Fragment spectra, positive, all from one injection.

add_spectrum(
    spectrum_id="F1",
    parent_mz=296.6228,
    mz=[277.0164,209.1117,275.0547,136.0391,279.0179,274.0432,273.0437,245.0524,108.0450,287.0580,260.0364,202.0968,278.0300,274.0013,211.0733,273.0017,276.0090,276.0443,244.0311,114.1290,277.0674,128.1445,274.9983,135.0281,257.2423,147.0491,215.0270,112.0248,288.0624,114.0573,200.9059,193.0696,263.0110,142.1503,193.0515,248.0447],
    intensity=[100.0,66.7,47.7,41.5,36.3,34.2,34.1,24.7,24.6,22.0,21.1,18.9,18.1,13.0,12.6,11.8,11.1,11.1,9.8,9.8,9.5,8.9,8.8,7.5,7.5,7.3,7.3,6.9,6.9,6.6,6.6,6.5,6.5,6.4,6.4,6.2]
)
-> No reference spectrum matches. No formula scored well. Elutes at 2.8 min.

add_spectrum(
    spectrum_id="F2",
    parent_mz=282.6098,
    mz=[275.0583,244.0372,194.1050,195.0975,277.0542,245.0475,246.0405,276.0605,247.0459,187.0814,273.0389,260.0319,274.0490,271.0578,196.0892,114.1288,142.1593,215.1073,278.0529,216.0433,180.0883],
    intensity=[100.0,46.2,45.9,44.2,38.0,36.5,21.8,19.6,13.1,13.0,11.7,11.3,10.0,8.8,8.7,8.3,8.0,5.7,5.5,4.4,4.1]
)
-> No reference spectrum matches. No formula scored well. Elutes at 2.8 min.

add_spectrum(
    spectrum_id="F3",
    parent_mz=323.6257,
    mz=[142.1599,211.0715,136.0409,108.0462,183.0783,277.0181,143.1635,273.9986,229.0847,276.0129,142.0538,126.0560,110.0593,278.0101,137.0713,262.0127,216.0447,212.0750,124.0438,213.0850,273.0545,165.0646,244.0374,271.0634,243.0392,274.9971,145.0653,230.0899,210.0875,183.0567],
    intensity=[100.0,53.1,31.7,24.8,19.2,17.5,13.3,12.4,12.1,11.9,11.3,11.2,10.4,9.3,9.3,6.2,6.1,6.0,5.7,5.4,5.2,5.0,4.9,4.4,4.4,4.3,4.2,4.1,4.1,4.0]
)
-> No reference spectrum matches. No formula scored well. Elutes at 2.9 min.

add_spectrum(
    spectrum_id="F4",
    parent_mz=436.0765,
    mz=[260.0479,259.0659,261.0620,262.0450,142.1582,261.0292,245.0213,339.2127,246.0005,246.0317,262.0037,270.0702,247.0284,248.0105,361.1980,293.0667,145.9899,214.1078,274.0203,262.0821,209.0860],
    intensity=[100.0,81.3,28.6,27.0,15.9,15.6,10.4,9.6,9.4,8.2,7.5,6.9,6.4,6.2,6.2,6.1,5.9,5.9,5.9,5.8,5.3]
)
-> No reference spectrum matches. Tentative formulas, best first: C18H20ClNNaO8+ 0.18. Neutral losses: C6H8O6 to 260.0479. Fragments with one fitting formula: 142.1582 C9H20N+. Elutes at 2.9 min.

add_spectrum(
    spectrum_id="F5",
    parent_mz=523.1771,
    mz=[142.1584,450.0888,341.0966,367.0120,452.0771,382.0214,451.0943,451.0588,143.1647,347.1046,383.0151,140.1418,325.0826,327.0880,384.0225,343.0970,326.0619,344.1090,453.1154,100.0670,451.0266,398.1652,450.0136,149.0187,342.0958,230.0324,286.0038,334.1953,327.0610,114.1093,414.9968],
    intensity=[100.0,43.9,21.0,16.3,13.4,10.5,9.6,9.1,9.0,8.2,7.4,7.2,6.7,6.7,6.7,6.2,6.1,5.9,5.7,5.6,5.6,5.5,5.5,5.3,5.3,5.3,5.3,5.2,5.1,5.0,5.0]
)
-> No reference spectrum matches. No formula scored well. Fragments with one fitting formula: 142.1584 C9H20N+, 140.1418 C9H18N+. Elutes at 3.0 min.

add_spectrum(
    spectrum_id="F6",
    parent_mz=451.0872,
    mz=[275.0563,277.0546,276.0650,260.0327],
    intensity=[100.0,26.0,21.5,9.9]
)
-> Tentative composition C20H19O12+. Elutes at 3.0 min.
Peak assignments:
- 277.0546 C10H13O9+ (C10H6O3 lost)
- 275.0563 C14H11O6+ (C6H8O6 lost)

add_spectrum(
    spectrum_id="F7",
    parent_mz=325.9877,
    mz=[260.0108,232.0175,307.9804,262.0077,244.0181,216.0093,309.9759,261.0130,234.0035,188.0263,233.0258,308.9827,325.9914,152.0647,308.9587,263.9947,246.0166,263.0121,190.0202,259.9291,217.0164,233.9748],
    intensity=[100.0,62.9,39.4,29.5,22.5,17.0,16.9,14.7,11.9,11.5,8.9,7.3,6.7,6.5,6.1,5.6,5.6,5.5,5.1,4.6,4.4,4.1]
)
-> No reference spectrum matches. Tentative formulas, best first: C11H8N3O5S2+ 0.16. Elutes at 3.2 min.

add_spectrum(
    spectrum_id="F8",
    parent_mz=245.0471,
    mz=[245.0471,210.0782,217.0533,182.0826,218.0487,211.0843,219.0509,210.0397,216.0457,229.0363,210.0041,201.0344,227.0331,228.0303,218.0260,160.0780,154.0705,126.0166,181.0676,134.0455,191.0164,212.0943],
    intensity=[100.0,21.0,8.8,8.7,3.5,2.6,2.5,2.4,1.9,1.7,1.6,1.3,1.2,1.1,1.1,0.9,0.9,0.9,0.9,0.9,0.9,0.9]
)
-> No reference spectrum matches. Tentative formulas, best first: C13H10ClN2O+ 0.50. The first would be C13H9ClN2O as [M+H]+. Neutral losses: CO to 217.0533. Elutes at 3.3 min.

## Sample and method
Source given for the study: animalia
Instrument: maXis
Preparation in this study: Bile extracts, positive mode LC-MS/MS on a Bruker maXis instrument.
Method: positive mode LC-MS/MS, maXis
Material: bile
Title: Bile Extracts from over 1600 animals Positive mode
